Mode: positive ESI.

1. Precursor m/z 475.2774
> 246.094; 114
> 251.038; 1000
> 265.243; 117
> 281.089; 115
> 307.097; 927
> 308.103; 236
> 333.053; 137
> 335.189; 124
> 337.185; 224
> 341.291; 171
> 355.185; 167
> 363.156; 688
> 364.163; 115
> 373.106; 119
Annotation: Tentative composition C22H45NaO7P+. This scan alone may not settle the call. Much of the strong signal is not assigned to this ion. Elutes at 8.8 min.

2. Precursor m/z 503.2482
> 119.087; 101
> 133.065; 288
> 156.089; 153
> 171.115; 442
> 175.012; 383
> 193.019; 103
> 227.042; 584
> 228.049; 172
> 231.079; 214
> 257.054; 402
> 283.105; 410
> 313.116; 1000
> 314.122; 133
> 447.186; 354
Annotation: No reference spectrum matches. No formula scored well. Neutral losses: C4H8 to 447.186. Elutes at 8.8 min.

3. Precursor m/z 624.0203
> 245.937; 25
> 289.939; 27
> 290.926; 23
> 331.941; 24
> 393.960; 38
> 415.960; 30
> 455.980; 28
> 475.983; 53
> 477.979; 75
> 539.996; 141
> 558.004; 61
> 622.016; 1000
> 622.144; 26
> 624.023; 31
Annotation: Reads as inorganic or metal-containing ion. Elutes at 9.0 min.

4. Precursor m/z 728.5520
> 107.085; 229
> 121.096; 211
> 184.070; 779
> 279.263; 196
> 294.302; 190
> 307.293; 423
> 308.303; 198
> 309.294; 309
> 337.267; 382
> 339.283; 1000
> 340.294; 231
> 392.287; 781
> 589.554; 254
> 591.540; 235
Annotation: The ion is C41H79NO7P+. This scan alone may not settle the call. Elutes at 9.1 min.

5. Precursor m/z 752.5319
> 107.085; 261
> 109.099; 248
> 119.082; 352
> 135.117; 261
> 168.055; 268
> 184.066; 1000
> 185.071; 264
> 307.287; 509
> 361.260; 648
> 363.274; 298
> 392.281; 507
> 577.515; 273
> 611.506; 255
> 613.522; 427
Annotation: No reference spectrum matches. No formula scored well. Small ions: 135.117 C10H15+, 107.085 C8H11+. Elutes at 9.6 min.

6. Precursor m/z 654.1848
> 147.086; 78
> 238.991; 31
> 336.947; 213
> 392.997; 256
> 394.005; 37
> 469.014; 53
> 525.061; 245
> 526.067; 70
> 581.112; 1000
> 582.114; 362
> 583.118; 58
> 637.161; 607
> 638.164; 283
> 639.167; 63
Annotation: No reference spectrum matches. Tentative formulas, best first: C33H31F3N3O6S+ (score 0.25, explains 98%). Neutral losses: NH3 to 637.161. Elutes at 9.8 min.

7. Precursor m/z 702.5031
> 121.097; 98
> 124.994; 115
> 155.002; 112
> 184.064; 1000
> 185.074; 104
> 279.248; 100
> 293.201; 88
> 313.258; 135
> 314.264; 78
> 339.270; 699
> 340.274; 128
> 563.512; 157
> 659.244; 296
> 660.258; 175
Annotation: Tentative composition C38H73NO8P+. Elutes at 10.2 min.
Fragment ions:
  339.270 C24H35O+

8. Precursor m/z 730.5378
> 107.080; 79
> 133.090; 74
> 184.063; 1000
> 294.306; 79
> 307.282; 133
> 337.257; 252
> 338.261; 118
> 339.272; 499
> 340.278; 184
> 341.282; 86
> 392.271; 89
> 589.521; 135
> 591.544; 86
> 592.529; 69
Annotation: Tentative composition C40H77NO8P+. Class: Glycerophospholipids. Elutes at 10.5 min.
Fragment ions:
  589.521 C38H69O4+ (loss of C2H8NO4P)
  592.529 C37H70NO4+ (loss of C3H7O4P)

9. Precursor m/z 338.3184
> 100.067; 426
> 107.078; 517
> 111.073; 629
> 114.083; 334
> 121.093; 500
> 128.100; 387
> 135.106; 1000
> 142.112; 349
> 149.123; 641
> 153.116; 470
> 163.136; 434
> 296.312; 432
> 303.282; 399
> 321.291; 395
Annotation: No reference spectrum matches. No formula scored well. Neutral losses: NH3 to 321.291, H2O + NH3 to 303.282. Elutes at 10.6 min.

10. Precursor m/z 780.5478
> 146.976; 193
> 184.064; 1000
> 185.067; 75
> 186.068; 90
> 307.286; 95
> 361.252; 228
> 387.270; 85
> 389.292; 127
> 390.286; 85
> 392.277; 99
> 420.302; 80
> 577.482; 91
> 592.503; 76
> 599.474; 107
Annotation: A weak lead: PC 36:5, C44H78NO8P, [M+H]+. This scan alone may not settle the call. Elutes at 10.7 min.
Fragment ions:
  392.277 C23H38NO4+
  577.482 C36H65O5+

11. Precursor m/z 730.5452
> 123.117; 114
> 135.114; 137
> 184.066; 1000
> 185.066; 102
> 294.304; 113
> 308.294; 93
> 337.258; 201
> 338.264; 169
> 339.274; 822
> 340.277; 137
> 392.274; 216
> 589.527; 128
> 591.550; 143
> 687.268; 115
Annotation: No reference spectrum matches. No formula scored well. Neutral losses: C2H8NO4P to 589.527. Small ions: 123.117 C9H15+. Elutes at 11.0 min.

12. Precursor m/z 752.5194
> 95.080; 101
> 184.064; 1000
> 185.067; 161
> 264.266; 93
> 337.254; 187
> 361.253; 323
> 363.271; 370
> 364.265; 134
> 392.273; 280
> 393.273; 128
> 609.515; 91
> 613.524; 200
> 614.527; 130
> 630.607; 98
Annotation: A weak lead: PC 34:5, C42H74NO8P, [M+H]+. This scan alone may not settle the call. Elutes at 11.1 min.
Fragment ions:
  264.266 C18H34N+
  337.254 C24H33O+
  361.253 C26H33O+

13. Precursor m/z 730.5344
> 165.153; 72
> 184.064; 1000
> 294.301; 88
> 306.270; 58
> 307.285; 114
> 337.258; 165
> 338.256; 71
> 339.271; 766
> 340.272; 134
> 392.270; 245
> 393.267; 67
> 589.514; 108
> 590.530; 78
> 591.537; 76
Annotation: Tentative composition C40H77NO8P+. Elutes at 11.5 min.
Fragment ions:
  589.514 C38H69O4+ (loss of C2H8NO4P)
  591.537 C38H71O4+ (loss of C2H6NO4P)

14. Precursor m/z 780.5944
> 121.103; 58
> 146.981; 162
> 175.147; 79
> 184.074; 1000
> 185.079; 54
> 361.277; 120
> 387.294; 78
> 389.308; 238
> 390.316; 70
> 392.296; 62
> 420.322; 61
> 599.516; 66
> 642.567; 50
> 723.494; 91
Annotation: Tentative composition C45H83NO7P+. This scan alone may not settle the call. Elutes at 11.6 min.
Fragment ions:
  175.147 C13H19+
  184.074 C12H10NO+
  390.316 C28H40N+
  392.296 C27H38NO+

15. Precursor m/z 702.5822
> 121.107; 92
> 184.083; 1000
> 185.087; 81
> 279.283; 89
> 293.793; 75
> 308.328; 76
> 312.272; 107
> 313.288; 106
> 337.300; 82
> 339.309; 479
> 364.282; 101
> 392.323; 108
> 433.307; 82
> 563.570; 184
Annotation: Tentative composition C40H80NO8+. This scan alone may not settle the call. Much of the strong signal is not assigned to this ion. Elutes at 11.7 min.

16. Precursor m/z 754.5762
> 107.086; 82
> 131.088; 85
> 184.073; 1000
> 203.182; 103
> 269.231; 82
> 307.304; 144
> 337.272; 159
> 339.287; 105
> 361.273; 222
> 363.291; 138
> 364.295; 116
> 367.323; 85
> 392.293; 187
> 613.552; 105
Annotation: Tentative composition C43H81NO7P+. Class: Glycerophospholipids. Elutes at 11.8 min.
Fragment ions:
  107.086 C8H11+
  184.073 C5H15NO4P+
  337.272 C21H37O3+
  339.287 C21H39O3+
  361.273 C23H37O3+
  364.295 C19H43NO3P+
  613.552 C41H73O3+ (loss of C2H8NO4P)

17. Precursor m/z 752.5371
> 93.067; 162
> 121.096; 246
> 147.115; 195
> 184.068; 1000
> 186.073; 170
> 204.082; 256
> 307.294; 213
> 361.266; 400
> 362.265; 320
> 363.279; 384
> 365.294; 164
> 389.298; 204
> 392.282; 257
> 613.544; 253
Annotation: Tentative composition C39H79NO10P+. This scan alone may not settle the call. Elutes at 12.0 min.
Fragment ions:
  147.115 C11H15+

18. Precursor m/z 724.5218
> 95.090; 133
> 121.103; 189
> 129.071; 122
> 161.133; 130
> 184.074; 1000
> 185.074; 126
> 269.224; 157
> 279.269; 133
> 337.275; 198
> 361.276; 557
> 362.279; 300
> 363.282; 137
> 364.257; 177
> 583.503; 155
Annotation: Tentative composition C41H75NO7P+. Elutes at 12.3 min.
Fragment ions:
  161.133 C12H17+
  184.074 C5H15NO4P+
  269.224 C20H29+
  279.269 C19H35O+
  337.275 C21H37O3+
  362.279 C19H41NO3P+
  583.503 C39H67O3+ (loss of C2H8NO4P)

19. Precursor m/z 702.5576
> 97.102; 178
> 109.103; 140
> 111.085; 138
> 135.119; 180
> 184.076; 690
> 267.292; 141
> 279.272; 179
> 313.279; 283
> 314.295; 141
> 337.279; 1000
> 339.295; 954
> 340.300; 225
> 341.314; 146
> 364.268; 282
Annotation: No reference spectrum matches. No formula scored well. Small ions: 97.102 C7H13+. Elutes at 12.4 min.

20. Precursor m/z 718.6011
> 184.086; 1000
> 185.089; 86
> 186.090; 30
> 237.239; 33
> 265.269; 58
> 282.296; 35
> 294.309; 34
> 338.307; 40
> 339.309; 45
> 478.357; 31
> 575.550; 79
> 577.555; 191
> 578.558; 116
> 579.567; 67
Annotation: Tentative composition C44H80NO6+. This scan alone may not settle the call. Much of the strong signal is not assigned to this ion. Elutes at 12.5 min.

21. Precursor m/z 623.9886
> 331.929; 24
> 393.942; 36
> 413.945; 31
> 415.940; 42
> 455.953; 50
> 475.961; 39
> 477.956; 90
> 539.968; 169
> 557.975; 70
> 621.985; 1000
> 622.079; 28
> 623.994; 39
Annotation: Reads as inorganic or metal-containing ion. Elutes at 13.1 min.

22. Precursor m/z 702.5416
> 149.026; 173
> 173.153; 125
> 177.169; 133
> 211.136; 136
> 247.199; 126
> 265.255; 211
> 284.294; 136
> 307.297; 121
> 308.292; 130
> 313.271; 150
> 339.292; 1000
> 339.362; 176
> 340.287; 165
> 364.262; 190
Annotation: Likely formula C39H76NO7P ([M+H]+, ion C39H77NO7P+). Elutes at 13.1 min.
Fragment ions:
  173.153 C10H21O2+
  284.294 C18H38NO+
  307.297 C21H39O+
  308.292 C20H38NO+
  313.271 C19H37O3+
  339.362 C23H47O+

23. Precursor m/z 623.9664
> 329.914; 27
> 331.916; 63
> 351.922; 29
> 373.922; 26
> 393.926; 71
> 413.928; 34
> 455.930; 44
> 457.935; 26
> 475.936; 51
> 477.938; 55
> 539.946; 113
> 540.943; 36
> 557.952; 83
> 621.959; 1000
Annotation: Reads as inorganic or metal-containing ion. Elutes at 13.6 min.

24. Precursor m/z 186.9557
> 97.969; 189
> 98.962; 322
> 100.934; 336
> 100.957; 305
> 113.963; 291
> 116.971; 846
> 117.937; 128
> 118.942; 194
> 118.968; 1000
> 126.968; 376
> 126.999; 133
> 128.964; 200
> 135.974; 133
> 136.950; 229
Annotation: Reads as inorganic or metal-containing ion. This scan alone may not settle the call. Elutes at 16.5 min.

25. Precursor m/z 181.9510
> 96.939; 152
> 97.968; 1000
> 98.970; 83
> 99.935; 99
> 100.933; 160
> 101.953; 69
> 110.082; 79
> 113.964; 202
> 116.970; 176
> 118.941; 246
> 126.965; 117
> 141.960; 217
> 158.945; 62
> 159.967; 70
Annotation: Reads as inorganic or metal-containing ion. Elutes at 16.5 min.

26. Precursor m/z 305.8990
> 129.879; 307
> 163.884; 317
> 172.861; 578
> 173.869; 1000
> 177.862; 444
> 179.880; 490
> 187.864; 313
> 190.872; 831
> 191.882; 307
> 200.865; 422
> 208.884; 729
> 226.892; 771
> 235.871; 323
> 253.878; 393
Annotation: Reads as inorganic or metal-containing ion. Elutes at 16.6 min.

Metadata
Source: Homo sapiens
Mass spectrometer: maXis
Preparation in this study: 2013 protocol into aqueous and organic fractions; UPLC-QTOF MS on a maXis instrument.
This injection: method: organic extract, maXis; material: gastrointestinal mucosal biopsy or stool
Project: Human dataset
